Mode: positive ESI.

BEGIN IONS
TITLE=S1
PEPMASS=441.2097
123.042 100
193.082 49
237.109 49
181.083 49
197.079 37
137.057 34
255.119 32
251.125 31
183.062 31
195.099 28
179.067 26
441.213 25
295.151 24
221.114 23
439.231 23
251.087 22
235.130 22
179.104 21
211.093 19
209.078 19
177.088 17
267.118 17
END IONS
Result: Tentative composition C20H34NaO9+. A better scan would help confirm this. Confidence 0.57. tR 706 s.
Assigned peaks: 177.088 = C9H14NaO2+; 179.067 = C8H12NaO3+; 179.104 = C9H16NaO2+; 183.062 = C7H12NaO4+; 193.082 = C9H14NaO3+; 211.093 = C9H16NaO4+; 221.114 = C11H18NaO3+; 235.130 = C12H20NaO3+; 251.125 = C12H20NaO4+; 255.119 = C11H20NaO5+; 295.151 = C14H24NaO5+; 441.213 = precursor

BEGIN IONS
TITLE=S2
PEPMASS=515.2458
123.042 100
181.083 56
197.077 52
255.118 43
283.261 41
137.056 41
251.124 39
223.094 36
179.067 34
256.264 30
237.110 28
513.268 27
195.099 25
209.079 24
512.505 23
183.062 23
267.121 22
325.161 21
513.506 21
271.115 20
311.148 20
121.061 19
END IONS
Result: Tentative composition C21H35N6O9+. The call may need more than this one scan. Confidence 0.57. tR 709 s.
Assigned peaks: 121.061 = C3H9N2O3+

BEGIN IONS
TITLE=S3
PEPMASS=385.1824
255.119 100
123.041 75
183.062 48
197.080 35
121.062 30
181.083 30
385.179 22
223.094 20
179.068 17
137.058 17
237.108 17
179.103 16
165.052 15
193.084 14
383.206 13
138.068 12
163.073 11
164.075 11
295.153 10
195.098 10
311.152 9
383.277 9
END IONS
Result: Tentative composition C17H30NaO8+. Confidence 0.60. tR 711 s.
Assigned peaks: 121.062 = C6H10NaO+; 163.073 = C8H12NaO2+; 165.052 = C7H10NaO3+; 179.068 = C8H12NaO3+; 183.062 = C7H12NaO4+; 193.084 = C9H14NaO3+; 223.094 = C10H16NaO4+; 255.119 = C11H20NaO5+; 311.152 = C16H23O6+

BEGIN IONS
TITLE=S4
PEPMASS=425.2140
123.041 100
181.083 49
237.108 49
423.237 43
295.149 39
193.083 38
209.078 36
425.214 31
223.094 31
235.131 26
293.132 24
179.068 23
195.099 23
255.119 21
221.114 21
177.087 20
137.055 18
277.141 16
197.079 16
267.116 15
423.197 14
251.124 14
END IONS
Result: Tentative composition C20H34NaO8+. A better scan would help confirm this. Confidence 0.72. tR 713 s.
Assigned peaks: 179.068 = C8H12NaO3+; 193.083 = C9H14NaO3+; 221.114 = C11H18NaO3+; 223.094 = C10H16NaO4+; 235.131 = C12H20NaO3+; 251.124 = C12H20NaO4+; 255.119 = C11H20NaO5+; 277.141 = C14H22NaO4+; 425.214 = precursor

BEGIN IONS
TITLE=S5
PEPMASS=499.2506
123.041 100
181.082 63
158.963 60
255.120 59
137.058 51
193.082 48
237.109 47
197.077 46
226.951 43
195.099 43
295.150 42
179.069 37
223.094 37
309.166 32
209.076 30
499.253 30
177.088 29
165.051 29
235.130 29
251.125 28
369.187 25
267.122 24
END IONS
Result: Tentative composition C23H40NaO10+. A better scan would help confirm this. Confidence 0.67. tR 713 s.
Assigned peaks: 177.088 = C9H14NaO2+; 179.069 = C8H12NaO3+; 223.094 = C10H16NaO4+; 235.130 = C12H20NaO3+; 251.125 = C12H20NaO4+; 255.120 = C11H20NaO5+; 295.150 = C14H24NaO5+; 309.166 = C15H26NaO5+; 369.187 = C17H30NaO7+; 499.253 = precursor

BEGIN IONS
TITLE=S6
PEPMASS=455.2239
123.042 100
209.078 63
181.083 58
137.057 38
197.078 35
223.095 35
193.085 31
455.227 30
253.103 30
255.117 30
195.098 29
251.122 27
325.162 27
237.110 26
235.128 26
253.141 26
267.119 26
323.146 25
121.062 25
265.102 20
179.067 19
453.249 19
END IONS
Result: Tentative composition C21H36NaO9+. A better scan would help confirm this. Confidence 0.66. tR 714 s.
Assigned peaks: 121.062 = C6H10NaO+; 179.067 = C8H12NaO3+; 223.095 = C10H16NaO4+; 253.141 = C12H22NaO4+; 267.119 = C12H20NaO5+; 323.146 = C15H24NaO6+; 325.162 = C15H26NaO6+; 455.227 = precursor

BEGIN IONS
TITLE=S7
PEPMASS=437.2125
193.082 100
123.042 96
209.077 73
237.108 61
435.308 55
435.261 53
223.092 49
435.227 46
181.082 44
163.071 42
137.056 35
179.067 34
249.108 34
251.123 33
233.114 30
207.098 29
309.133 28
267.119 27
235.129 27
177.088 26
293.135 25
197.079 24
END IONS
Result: Ion C21H34NaO8+, likely [M+Na]+ of C21H34O8; structure open. A better scan would help confirm this. Confidence 0.72. tR 718 s.
Assigned peaks: 177.088 = C9H14NaO2+; 179.067 = C8H12NaO3+; 233.114 = C12H18NaO3+; 235.129 = C12H20NaO3+; 267.119 = C12H20NaO5+; 293.135 = C14H22NaO5+

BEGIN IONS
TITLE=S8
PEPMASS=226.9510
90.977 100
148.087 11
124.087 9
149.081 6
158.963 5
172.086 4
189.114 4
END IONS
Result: Reads as salt cluster ion (C3H3O6Na4+). Confidence 0.97. tR 733 s.

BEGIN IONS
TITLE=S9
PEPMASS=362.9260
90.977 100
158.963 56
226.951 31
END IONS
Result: Likely inorganic or metal-containing ion. Confidence 0.80. tR 734 s.

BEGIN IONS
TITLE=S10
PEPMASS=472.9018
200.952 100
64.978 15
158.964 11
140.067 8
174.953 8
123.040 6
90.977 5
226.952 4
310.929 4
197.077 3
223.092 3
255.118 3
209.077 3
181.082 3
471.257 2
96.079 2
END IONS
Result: Likely inorganic or metal-containing ion. Confidence 0.80. tR 734 s.

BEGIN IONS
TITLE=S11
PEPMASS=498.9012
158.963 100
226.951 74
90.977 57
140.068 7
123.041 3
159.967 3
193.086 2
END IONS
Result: Reads as salt cluster ion (C7H3O10F6Na6+). Confidence 0.96. tR 736 s.

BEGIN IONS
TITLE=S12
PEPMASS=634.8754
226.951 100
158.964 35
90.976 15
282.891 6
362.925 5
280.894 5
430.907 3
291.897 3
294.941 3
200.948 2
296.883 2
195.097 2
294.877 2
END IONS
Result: Likely inorganic or metal-containing ion. Confidence 0.80. tR 736 s.

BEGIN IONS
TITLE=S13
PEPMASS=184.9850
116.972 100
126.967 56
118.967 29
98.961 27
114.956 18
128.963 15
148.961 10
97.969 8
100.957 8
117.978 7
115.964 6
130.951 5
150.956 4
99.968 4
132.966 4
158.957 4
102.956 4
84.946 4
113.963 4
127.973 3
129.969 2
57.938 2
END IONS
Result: Likely inorganic or metal-containing ion. Confidence 0.80. tR 740 s.

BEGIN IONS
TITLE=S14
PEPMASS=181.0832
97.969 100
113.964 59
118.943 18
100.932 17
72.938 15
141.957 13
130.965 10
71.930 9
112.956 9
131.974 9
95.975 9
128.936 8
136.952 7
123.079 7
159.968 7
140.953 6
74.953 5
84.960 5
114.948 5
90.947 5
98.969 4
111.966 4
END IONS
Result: Likely inorganic or metal-containing ion. Confidence 0.80. tR 746 s.

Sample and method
Source: Mus musculus
Acquired on: maXis
Preparation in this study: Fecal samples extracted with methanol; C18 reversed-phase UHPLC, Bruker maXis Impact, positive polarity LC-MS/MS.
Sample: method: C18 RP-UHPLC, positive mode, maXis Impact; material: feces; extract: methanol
Data set: SEED Mouse Fecal
Accession: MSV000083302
